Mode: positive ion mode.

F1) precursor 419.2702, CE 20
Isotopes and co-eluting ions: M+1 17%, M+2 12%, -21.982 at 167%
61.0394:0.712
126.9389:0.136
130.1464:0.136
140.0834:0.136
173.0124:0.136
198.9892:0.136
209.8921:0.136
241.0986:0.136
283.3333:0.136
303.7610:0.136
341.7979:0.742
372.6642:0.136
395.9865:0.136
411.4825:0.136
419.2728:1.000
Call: Best ion formula, uncertain: C23H40NaO5+. This ion alone may not settle the call. Much of the strong signal is not assigned to this ion. Elutes at 1621 s.

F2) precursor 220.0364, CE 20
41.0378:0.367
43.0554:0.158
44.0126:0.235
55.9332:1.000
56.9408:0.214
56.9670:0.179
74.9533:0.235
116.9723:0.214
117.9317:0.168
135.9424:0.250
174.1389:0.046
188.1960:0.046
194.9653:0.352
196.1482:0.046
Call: Likely inorganic or metal-containing ion. Elutes at 1622 s.

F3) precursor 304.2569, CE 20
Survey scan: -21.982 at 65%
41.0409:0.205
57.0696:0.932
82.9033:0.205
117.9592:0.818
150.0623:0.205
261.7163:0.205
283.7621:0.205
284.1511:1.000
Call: Best ion formula, uncertain: C18H35NNaO+. This ion alone may not settle the call. Much of the strong signal is not assigned to this ion. Elutes at 1622 s.

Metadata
Species: Homo sapiens
Acquired on: Bruker TIMS tof MS
Study design: Evaluates filter aided sample preparation (FASP) as a way to isolate both protein and metabolite fractions from one urine sample. Metabolite profiles of FASP filtrate and FASP residue (concentrate) are compared with untreated raw urine by LC-MS.
This injection: extract: untreated raw urine; material: urine; sample source: Urine; factor: Metabolite peak Area; chromatography: Reversed phase; Bruker Intensity Solo 1.8 C18-2 (2.1 × 100 mm 1.8 μm 90 Å)
Dataset: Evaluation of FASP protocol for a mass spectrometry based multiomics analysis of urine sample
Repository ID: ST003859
